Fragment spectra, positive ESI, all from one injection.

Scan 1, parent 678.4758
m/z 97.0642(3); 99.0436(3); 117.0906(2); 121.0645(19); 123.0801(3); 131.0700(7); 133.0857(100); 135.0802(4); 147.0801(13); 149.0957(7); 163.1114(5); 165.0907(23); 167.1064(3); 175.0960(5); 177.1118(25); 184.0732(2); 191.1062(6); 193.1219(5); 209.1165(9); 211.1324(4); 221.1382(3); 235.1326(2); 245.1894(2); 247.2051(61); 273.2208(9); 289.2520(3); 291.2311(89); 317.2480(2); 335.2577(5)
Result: Tentatively CCCCCCCCCc1ccc(OCCOCCOCCOCCOCCOCCOCCOCCOCCOCCO)cc1 or a related isomer (C35H64O11, [M+NH4]+). Likely class: Phenol ethers. Elutes at 389 s.
Annotated peaks: 335.2577 C21H35O3+ | 291.2311 C19H31O2+ | 273.2208 C19H29O+ | 247.2051 C17H27O+ | 209.1165 C12H17O3+ | 193.1219 C12H17O2+ | 191.1062 C12H15O2+ | 177.1118 C8H17O4+ | 175.0960 C8H15O4+ | 165.0907 C10H13O2+ | 163.1114 C11H15O+ | 149.0957 C10H13O+ | 147.0801 C10H11O+ | 133.0857 C6H13O3+ | 131.0700 C6H11O3+ | 121.0645 C8H9O+
Ranked candidates for C35H64O11 [M+NH4]+: CCCCCCCCCc1ccc(OCCOCCOCCOCCOCCOCCOCCOCCOCCOCCO)cc1: 34% | CC(C)CC(C)CC(C)c1ccc(OCCOCCOCCOCCOCCOCCOCCOCCOCCOCCO)cc1: 6% | CCC(C)CCC(CC)c1ccc(OCCOCCOCCOCCOCCOCCOCCOCCOCCOCCO)cc1: 6% | CCCCCCC(C)(C)c1ccc(OCCOCCOCCOCCOCCOCCOCCOCCOCCOCCO)cc1: 4% | CC(C)CCCCCCc1ccc(OCCOCCOCCOCCOCCOCCOCCOCCOCCOCCO)cc1: 3% | other: 47%

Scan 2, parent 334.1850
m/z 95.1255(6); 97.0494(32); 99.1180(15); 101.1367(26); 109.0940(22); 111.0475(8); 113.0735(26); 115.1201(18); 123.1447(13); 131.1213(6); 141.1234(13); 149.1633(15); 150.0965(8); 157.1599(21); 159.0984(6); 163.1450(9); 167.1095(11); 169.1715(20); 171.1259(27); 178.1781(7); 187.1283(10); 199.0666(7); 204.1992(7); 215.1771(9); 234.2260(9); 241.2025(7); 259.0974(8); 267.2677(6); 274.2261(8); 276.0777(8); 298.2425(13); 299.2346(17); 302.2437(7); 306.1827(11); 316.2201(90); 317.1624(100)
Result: Ion formula C15H28NO7+; adduct and structure open. A better scan would help confirm this. Elutes at 388 s.

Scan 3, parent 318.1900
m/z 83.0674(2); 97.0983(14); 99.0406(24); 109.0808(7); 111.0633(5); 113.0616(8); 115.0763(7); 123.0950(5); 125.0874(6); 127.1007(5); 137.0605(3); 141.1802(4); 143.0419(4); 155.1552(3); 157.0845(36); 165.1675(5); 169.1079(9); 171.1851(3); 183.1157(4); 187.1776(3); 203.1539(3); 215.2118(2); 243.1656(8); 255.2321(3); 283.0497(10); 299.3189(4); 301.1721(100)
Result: Ion formula C15H28NO6+; adduct and structure open. A better scan would help confirm this. Some main peaks are unassigned, so the spectrum may be mixed. Elutes at 384 s.

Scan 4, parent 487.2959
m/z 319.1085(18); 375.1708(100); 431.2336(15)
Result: Tentatively CC(C)(C)c1cc2c(c(C(C)(C)C)c1)OP(=O)(O)Oc1c(cc(C(C)(C)C)cc1C(C)(C)C)C2 (C29H43O4P, [M+H]+). Likely class: Organic phosphoric acids and derivatives. Elutes at 355 s.
Annotated peaks: 431.2336 C25H36O4P+ (loss of C4H8) | 375.1708 C21H28O4P+ | 319.1085 C17H20O4P+
Ranked candidates for C29H43O4P [M+H]+: CC(C)(C)c1cc2c(c(C(C)(C)C)c1)OP(=O)(O)Oc1c(cc(C(C)(C)C)cc1C(C)(C)C)C2: 53% | CC(C)(C)c1ccc2c(C(C)(C)C)c1Cc1c(C(C)(C)C)ccc(c1C(C)(C)C)OP(=O)(O)O2: 4% | COP1(=O)Oc2c(cc(C(C)(C)C)cc2C(C)(C)C)-c2cc(C(C)(C)C)cc(C(C)(C)C)c2O1: 4% | CC(C)(C)c1cc2c(c(C(C)(C)C)c1)Cc1c(cc(C(C)(C)C)cc1C(C)(C)C)OP(=O)(O)O2: 4% | other: 35%

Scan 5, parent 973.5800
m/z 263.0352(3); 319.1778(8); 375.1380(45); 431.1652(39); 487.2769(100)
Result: Ion formula probably C58H87O8P2+. A better scan would help confirm this. Elutes at 368 s.

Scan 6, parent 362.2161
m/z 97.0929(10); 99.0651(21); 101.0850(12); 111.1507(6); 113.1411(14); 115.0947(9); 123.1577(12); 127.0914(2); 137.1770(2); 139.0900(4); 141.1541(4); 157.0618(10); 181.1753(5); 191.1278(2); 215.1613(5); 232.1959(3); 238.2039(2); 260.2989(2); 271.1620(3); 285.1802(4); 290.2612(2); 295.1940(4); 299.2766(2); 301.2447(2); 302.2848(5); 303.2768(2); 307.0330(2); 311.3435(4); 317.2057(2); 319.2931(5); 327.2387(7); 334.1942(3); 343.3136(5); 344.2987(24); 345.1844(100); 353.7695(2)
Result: Ion formula C17H32NO7+; adduct and structure open. A better scan would help confirm this. Elutes at 374 s.

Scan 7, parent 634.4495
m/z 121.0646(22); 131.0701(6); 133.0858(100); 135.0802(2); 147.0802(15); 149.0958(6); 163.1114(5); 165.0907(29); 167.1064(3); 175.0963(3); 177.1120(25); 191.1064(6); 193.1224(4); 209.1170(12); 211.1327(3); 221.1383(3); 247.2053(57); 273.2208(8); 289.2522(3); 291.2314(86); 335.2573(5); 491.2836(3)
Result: Tentatively Nonoxynol-9, CCCCCCCCCc1ccc(OCCOCCOCCOCCOCCOCCOCCOCCOCCO)cc1 (C33H60O10, [M+NH4]+). Likely class: Phenol ethers. Elutes at 392 s.
Annotated peaks: 335.2573 C21H35O3+ | 291.2314 C19H31O2+ | 273.2208 C19H29O+ | 247.2053 C17H27O+ | 209.1170 C12H17O3+ | 191.1064 C12H15O2+ | 177.1120 C8H17O4+ | 165.0907 C10H13O2+ | 163.1114 C11H15O+ | 149.0958 C10H13O+ | 147.0802 C10H11O+ | 133.0858 C6H13O3+ | 131.0701 C6H11O3+ | 121.0646 C8H9O+
Ranked candidates for C33H60O10 [M+NH4]+: Nonoxynol-9, CCCCCCCCCc1ccc(OCCOCCOCCOCCOCCOCCOCCOCCOCCO)cc1: 52% | CCC(C)CCC(CC)c1ccc(OCCOCCOCCOCCOCCOCCOCCOCCOCCO)cc1: 7% | CCC(C)CC(C)(CC)c1ccc(OCCOCCOCCOCCOCCOCCOCCOCCOCCO)cc1: 6% | CCCCCCC(C)(C)c1ccc(OCCOCCOCCOCCOCCOCCOCCOCCOCCO)cc1: 5% | other: 30%

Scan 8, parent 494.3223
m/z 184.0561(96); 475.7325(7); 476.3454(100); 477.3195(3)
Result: Ion formula probably C24H49NO7P+. A better scan would help confirm this. Elutes at 385 s.

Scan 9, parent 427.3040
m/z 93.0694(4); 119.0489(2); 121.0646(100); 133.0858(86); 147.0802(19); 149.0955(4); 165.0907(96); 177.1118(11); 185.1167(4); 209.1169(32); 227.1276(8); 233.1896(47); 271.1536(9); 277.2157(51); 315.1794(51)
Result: Tentatively CC(C)(C)CC(C)(C)c1ccc(OCCOCCOCCOCCOCCO)cc1 (C24H42O6, [M+H]+). Likely class: Benzene and substituted derivatives. Elutes at 373 s.
Annotated peaks: 315.1794 C16H27O6+ | 277.2157 C18H29O2+ | 271.1536 C14H23O5+ | 233.1896 C16H25O+ | 227.1276 C12H19O4+ | 209.1169 C12H17O3+ | 185.1167 C10H17O3+ | 165.0907 C10H13O2+ | 147.0802 C10H11O+ | 121.0646 C8H9O+ | 93.0694 C7H9+
Ranked candidates for C24H42O6 [M+H]+: CC(C)(C)CC(C)(C)c1ccc(OCCOCCOCCOCCOCCO)cc1: 69% | CCCCCC(C)(C)c1ccc(OCCOCCOCCOCCOCCO)cc1: 4% | other: 27%

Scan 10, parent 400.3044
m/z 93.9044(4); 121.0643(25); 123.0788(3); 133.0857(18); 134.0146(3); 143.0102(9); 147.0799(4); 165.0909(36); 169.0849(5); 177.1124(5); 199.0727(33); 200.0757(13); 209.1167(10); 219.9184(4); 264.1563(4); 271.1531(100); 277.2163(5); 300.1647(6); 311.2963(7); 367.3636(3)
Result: Likely Triton X-45(n=4), CC(C)(C)CC(C)(C)c1ccc(OCCOCCOCCOCCO)cc1 (C22H38O5, [M+NH4]+). Elutes at 379 s.
Annotated peaks: 271.1531 C14H23O5+ (piece *c1ccc(OCCOCCOCCOCCO)cc1) | 209.1167 C12H17O3+ | 169.0849 C9H13O3+ | 165.0909 C10H13O2+ | 121.0643 C8H9O+
Ranked candidates for C22H38O5 [M+NH4]+: Triton X-45(n=4), CC(C)(C)CC(C)(C)c1ccc(OCCOCCOCCOCCO)cc1: 71% | CCCCCC(C)(C)c1ccc(OCCOCCOCCOCCO)cc1: 4% | other: 25%

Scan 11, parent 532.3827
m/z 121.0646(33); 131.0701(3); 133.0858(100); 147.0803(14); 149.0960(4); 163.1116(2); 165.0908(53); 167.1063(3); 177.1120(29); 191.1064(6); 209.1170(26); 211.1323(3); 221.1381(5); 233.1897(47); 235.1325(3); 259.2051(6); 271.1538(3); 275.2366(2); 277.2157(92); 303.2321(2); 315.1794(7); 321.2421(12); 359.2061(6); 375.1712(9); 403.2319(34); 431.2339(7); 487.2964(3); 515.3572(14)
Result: Likely CC(C)(C)CC(C)(C)c1ccc(OCCOCCOCCOCCOCCOCCOCCO)cc1 (C28H50O8, [M+NH4]+). Likely class: Benzene and substituted derivatives. Elutes at 357 s.
Annotated peaks: 515.3572 C28H51O8+ (loss of NH3) | 403.2319 C20H35O8+ (piece *c1ccc(OCCOCCOCCOCCOCCOCCOCCO)cc1) | 359.2061 C18H31O7+ | 315.1794 C16H27O6+ | 277.2157 C18H29O2+ (piece *CCOCCOc1ccc(C(C)(C)CC(C)(C)C)cc1) | 259.2051 C18H27O+ | 233.1897 C16H25O+ (piece *CCOc1ccc(C(C)(C)CC(C)(C)C)cc1) | 209.1170 C12H17O3+ | 191.1064 C12H15O2+ | 165.0908 C10H13O2+ | 147.0803 C10H11O+ | 121.0646 C8H9O+
Ranked candidates for C28H50O8 [M+NH4]+: CC(C)(C)CC(C)(C)c1ccc(OCCOCCOCCOCCOCCOCCOCCO)cc1: 73% | other: 27%

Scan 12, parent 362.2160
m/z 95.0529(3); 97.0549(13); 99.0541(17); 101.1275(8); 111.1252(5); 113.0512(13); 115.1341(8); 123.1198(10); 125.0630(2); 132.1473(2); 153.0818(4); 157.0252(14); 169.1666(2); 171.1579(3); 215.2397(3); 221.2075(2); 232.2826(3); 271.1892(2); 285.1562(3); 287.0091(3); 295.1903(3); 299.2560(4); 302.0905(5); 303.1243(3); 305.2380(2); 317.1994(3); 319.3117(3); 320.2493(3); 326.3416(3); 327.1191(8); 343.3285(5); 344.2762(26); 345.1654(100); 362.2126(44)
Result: Ion formula C17H32NO7+; adduct and structure open. A better scan would help confirm this. Some main peaks are unassigned, so the spectrum may be mixed. Elutes at 350 s.

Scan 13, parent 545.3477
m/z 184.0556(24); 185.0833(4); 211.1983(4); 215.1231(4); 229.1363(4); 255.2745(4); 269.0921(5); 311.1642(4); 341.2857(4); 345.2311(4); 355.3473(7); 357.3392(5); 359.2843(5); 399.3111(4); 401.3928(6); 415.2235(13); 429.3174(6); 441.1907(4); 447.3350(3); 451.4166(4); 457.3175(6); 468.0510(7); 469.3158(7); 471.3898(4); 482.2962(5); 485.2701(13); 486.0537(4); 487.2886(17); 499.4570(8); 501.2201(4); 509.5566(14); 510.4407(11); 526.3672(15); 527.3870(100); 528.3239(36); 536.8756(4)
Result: Ion formula probably C31H50N2O4P+. Another ion of the same compound would help confirm this. Elutes at 377 s.

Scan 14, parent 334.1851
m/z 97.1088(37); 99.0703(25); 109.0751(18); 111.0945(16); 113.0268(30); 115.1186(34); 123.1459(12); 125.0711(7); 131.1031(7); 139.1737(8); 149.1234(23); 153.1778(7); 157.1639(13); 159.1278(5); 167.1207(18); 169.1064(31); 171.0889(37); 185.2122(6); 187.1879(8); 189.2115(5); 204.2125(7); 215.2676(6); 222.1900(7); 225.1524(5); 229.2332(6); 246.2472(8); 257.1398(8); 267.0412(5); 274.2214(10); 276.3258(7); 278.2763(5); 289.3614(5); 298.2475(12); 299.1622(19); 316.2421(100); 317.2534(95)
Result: Ion formula probably C15H28NO7+. A better scan would help confirm this. Some main peaks are unassigned, so the spectrum may be mixed. Elutes at 354 s.

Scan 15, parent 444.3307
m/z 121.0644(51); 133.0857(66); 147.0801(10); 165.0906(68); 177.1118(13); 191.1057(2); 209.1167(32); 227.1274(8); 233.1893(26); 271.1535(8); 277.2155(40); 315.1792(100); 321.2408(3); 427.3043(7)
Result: Likely CC(C)(C)CC(C)(C)c1ccc(OCCOCCOCCOCCOCCO)cc1 (C24H42O6, [M+NH4]+). Likely class: Benzene and substituted derivatives. Elutes at 371 s.
Annotated peaks: 427.3043 C24H43O6+ (loss of NH3) | 315.1792 C16H27O6+ (piece *c1ccc(OCCOCCOCCOCCOCCO)cc1) | 271.1535 C14H23O5+ | 233.1893 C16H25O+ (piece *CCOc1ccc(C(C)(C)CC(C)(C)C)cc1) | 227.1274 C12H19O4+ | 209.1167 C12H17O3+ | 165.0906 C10H13O2+ | 147.0801 C10H11O+ | 121.0644 C8H9O+
Ranked candidates for C24H42O6 [M+NH4]+: CC(C)(C)CC(C)(C)c1ccc(OCCOCCOCCOCCOCCO)cc1: 71% | CCCCCC(C)(C)c1ccc(OCCOCCOCCOCCOCCO)cc1: 4% | other: 25%

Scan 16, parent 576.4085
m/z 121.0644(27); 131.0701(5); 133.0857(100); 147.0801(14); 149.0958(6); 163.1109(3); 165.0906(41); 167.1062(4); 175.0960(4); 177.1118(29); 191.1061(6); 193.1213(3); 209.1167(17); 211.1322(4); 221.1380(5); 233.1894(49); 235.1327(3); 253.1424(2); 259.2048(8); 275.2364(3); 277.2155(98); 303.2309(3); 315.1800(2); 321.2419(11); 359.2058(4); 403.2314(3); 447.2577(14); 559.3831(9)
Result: Tentatively Anapoe-X-114, CC(C)(C)CC(C)(C)c1ccc(OCCOCCOCCOCCOCCOCCOCCOCCO)cc1 (C30H54O9, [M+NH4]+). Likely class: Benzene and substituted derivatives. Elutes at 359 s.
Annotated peaks: 559.3831 C30H55O9+ (loss of NH3) | 447.2577 C22H39O9+ | 277.2155 C18H29O2+ | 259.2048 C18H27O+ | 233.1894 C16H25O+ | 221.1380 C10H21O5+ | 209.1167 C12H17O3+ | 191.1061 C12H15O2+ | 177.1118 C8H17O4+ | 165.0906 C10H13O2+ | 149.0958 C10H13O+ | 147.0801 C10H11O+ | 133.0857 C6H13O3+ | 131.0701 C6H11O3+ | 121.0644 C8H9O+
Ranked candidates for C30H54O9 [M+NH4]+: Anapoe-X-114, CC(C)(C)CC(C)(C)c1ccc(OCCOCCOCCOCCOCCOCCOCCOCCO)cc1: 61% | other: 39%

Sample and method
Sample origin: Homo sapiens
MS platform: LTQ Velos ETD
Material: blood plasma
Method: LC-MS/MS lipidomics, positive mode
Title: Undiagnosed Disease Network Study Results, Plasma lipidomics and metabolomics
